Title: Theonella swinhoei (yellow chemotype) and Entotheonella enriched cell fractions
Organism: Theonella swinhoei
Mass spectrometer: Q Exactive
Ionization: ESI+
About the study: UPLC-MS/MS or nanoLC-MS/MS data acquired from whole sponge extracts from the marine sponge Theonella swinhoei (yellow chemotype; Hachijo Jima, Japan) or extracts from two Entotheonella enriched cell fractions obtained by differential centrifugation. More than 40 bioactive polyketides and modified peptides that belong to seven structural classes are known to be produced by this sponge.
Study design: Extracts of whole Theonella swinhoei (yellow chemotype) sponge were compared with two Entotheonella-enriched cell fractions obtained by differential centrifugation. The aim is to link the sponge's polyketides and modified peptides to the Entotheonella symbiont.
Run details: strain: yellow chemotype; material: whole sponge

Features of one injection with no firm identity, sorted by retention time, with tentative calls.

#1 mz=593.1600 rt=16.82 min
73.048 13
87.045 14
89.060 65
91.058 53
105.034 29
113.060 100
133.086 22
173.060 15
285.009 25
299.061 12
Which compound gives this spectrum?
By mass alone: 113.060 C6H9O2+, 89.060 C4H9O2+, 87.045 C4H7O2+. Often a marker: 89.060 (polyethylene glycol unit); isomers are possible. No formula scored well. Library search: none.

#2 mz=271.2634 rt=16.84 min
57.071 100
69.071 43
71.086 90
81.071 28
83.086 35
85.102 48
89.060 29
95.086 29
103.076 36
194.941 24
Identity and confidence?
By mass alone: 103.076 C5H11O2+, 89.060 C4H9O2+, 85.102 C6H13+, 83.086 C6H11+, 71.086 C5H11+, 69.071 C5H9+. Often a marker: 89.060 (polyethylene glycol unit); isomers are possible. No formula scored well. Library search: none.

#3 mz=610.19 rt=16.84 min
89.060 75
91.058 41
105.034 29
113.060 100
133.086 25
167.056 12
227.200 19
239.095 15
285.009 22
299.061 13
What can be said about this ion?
By mass alone: 113.060 C6H9O2+, 89.060 C4H9O2+. Often a marker: 89.060 (polyethylene glycol unit); isomers are possible. No formula scored well. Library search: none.

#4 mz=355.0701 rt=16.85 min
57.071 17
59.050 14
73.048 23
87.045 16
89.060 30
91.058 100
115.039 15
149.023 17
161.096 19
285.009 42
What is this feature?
By mass alone: 115.039 C5H7O3+, 89.060 C4H9O2+, 87.045 C4H7O2+, 59.050 C3H7O+, 57.071 C4H9+. Often a marker: 89.060 (polyethylene glycol unit); isomers are possible. No formula scored well. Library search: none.

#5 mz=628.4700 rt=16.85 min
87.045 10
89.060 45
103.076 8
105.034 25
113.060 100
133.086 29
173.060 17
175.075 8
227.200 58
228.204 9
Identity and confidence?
By mass alone: 113.060 C6H9O2+, 103.076 C5H11O2+, 89.060 C4H9O2+, 87.045 C4H7O2+. Often a marker: 89.060 (polyethylene glycol unit); isomers are possible. No formula scored well. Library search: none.

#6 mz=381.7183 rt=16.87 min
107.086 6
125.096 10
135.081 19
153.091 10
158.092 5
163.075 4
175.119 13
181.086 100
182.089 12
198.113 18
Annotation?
By mass alone: 135.081 C9H11O+, 125.096 C8H13O+, 107.086 C8H11+. No formula scored well. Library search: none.

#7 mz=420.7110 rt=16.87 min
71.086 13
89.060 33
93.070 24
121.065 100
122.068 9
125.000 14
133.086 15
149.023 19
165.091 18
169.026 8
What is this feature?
By mass alone: 121.065 C8H9O+, 93.070 C7H9+, 89.060 C4H9O2+, 71.086 C5H11+. Often a marker: 89.060 (polyethylene glycol unit); isomers are possible. No formula scored well. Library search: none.

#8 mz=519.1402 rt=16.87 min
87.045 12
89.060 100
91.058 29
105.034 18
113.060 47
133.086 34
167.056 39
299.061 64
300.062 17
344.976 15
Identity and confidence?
Likely metal adduct ion. (p = 0.79)

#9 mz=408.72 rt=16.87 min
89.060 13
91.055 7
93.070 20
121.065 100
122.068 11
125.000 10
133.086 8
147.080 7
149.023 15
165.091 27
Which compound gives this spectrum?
By mass alone: 121.065 C8H9O+, 93.070 C7H9+, 91.055 C7H7+, 89.060 C4H9O2+. No formula scored well. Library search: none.

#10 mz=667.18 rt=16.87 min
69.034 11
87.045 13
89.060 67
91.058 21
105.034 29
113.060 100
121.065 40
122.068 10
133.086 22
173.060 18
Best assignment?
By mass alone: 121.065 C8H9O+, 113.060 C6H9O2+, 89.060 C4H9O2+, 87.045 C4H7O2+, 69.034 C4H5O+. Often a marker: 89.060 (polyethylene glycol unit); isomers are possible. No formula scored well. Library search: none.

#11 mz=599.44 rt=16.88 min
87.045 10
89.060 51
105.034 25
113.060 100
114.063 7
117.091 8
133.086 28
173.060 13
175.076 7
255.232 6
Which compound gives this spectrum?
By mass alone: 117.091 C6H13O2+, 113.060 C6H9O2+, 89.060 C4H9O2+, 87.045 C4H7O2+. Often a marker: 89.060 (polyethylene glycol unit); isomers are possible. No formula scored well. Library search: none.

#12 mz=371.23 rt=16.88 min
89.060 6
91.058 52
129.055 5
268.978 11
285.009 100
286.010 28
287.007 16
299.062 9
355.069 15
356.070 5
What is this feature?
Likely siloxane background ion. (p = 0.95)

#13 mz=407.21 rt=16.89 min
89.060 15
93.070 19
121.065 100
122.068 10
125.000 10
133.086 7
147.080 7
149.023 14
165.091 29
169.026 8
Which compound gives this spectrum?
By mass alone: 121.065 C8H9O+, 93.070 C7H9+, 89.060 C4H9O2+. Often a marker: 89.060 (polyethylene glycol unit); isomers are possible. No formula scored well. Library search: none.

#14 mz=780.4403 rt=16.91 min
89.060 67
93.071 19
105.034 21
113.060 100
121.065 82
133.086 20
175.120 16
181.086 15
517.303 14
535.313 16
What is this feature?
By mass alone: 121.065 C8H9O+, 113.060 C6H9O2+, 93.071 C7H9+, 89.060 C4H9O2+. Often a marker: 89.060 (polyethylene glycol unit); isomers are possible. No formula scored well. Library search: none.

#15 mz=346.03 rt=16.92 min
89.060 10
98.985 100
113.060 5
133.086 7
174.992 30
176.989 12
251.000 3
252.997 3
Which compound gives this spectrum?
By mass alone: 89.060 C4H9O2+. No formula scored well. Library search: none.

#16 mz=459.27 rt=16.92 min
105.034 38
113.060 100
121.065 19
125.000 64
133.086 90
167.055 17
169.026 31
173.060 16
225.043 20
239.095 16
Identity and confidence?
By mass alone: 121.065 C8H9O+, 113.060 C6H9O2+. No formula scored well. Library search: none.

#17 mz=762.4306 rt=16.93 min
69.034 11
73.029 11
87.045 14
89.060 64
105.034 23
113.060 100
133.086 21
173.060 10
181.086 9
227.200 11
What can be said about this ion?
By mass alone: 113.060 C6H9O2+, 89.060 C4H9O2+, 87.045 C4H7O2+, 73.029 C3H5O2+, 69.034 C4H5O+. Often a marker: 89.060 (polyethylene glycol unit); isomers are possible. No formula scored well. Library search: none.

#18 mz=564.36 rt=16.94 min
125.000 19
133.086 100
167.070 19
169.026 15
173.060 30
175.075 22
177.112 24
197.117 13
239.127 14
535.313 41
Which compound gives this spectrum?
No formula scored well. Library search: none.

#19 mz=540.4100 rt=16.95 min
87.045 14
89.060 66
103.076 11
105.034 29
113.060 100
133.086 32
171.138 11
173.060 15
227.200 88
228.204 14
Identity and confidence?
By mass alone: 113.060 C6H9O2+, 103.076 C5H11O2+, 89.060 C4H9O2+, 87.045 C4H7O2+. Often a marker: 89.060 (polyethylene glycol unit); isomers are possible. No formula scored well. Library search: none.

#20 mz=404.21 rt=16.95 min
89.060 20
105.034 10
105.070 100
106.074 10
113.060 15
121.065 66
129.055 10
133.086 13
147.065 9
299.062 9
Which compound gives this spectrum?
By mass alone: 129.055 C6H9O3+, 121.065 C8H9O+, 113.060 C6H9O2+, 105.070 C8H9+, 89.060 C4H9O2+. Often a marker: 89.060 (polyethylene glycol unit); isomers are possible. No formula scored well. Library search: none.

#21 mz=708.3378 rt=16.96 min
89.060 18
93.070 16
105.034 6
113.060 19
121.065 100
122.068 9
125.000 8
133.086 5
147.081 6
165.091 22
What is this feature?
By mass alone: 121.065 C8H9O+, 113.060 C6H9O2+, 93.070 C7H9+, 89.060 C4H9O2+. Often a marker: 89.060 (polyethylene glycol unit); isomers are possible. No formula scored well. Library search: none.

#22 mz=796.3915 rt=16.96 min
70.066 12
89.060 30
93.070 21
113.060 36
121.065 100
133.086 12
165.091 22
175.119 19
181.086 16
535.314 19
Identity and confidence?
By mass alone: 121.065 C8H9O+, 113.060 C6H9O2+, 93.070 C7H9+, 89.060 C4H9O2+, 70.066 C4H8N+. Often a marker: 89.060 (polyethylene glycol unit); isomers are possible. No formula scored well. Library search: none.

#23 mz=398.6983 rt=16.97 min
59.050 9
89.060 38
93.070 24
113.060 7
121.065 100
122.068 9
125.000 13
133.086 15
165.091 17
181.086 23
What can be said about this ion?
By mass alone: 121.065 C8H9O+, 113.060 C6H9O2+, 93.070 C7H9+, 89.060 C4H9O2+, 59.050 C3H7O+. Often a marker: 89.060 (polyethylene glycol unit); isomers are possible. No formula scored well. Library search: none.

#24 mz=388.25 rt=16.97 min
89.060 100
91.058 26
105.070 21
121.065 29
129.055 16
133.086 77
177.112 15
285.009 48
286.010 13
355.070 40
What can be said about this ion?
Probably not a sample metabolite as such: magnesium adduct ion, MgC14H37N4O5Na+. (p = 0.85)

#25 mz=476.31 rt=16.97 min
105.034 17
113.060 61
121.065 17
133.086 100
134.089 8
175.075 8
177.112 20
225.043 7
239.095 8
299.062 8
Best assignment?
By mass alone: 121.065 C8H9O+, 113.060 C6H9O2+. No formula scored well. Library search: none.

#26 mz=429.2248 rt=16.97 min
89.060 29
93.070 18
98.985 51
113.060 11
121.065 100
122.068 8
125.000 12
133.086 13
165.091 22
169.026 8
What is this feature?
By mass alone: 121.065 C8H9O+, 113.060 C6H9O2+, 93.070 C7H9+, 89.060 C4H9O2+. Often a marker: 89.060 (polyethylene glycol unit); isomers are possible. No formula scored well. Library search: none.

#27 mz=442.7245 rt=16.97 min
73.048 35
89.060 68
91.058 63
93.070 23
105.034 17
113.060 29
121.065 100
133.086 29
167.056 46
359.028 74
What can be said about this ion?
By mass alone: 121.065 C8H9O+, 113.060 C6H9O2+, 93.070 C7H9+, 89.060 C4H9O2+. Often a marker: 89.060 (polyethylene glycol unit); isomers are possible. No formula scored well. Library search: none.

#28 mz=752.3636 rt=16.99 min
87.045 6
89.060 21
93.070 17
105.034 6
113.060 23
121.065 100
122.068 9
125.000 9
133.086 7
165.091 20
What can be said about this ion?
By mass alone: 121.065 C8H9O+, 113.060 C6H9O2+, 93.070 C7H9+, 89.060 C4H9O2+, 87.045 C4H7O2+. Often a marker: 89.060 (polyethylene glycol unit); isomers are possible. No formula scored well. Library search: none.

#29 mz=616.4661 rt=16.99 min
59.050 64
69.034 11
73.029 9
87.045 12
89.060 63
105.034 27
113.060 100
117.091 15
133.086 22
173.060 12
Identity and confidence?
By mass alone: 117.091 C6H13O2+, 113.060 C6H9O2+, 89.060 C4H9O2+, 87.045 C4H7O2+, 73.029 C3H5O2+, 69.034 C4H5O+, 59.050 C3H7O+. Often a marker: 89.060 (polyethylene glycol unit); isomers are possible. No formula scored well. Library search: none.

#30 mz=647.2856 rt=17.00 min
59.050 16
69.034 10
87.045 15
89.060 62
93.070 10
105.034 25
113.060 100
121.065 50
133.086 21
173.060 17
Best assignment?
By mass alone: 121.065 C8H9O+, 113.060 C6H9O2+, 93.070 C7H9+, 89.060 C4H9O2+, 87.045 C4H7O2+, 69.034 C4H5O+, 59.050 C3H7O+. Often a marker: 89.060 (polyethylene glycol unit); isomers are possible. No formula scored well. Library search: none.

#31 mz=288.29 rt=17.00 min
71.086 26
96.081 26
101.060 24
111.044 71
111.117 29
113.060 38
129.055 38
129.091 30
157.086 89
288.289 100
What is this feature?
By mass alone: 71.086 C5H11+. No formula scored well. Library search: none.

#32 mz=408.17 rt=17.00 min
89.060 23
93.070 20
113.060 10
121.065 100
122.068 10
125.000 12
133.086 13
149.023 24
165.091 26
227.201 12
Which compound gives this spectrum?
By mass alone: 121.065 C8H9O+, 113.060 C6H9O2+, 93.070 C7H9+, 89.060 C4H9O2+. Often a marker: 89.060 (polyethylene glycol unit); isomers are possible. No formula scored well. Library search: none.

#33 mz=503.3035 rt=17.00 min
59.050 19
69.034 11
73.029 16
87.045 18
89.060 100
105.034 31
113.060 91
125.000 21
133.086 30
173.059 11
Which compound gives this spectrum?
By mass alone: 113.060 C6H9O2+, 89.060 C4H9O2+, 87.045 C4H7O2+, 73.029 C3H5O2+, 69.034 C4H5O+, 59.050 C3H7O+. Often a marker: 89.060 (polyethylene glycol unit); isomers are possible. No formula scored well. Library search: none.

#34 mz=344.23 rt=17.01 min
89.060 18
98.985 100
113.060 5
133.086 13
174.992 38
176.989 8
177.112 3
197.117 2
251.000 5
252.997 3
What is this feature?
By mass alone: 113.060 C6H9O2+, 89.060 C4H9O2+. Often a marker: 89.060 (polyethylene glycol unit); isomers are possible. No formula scored well. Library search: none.
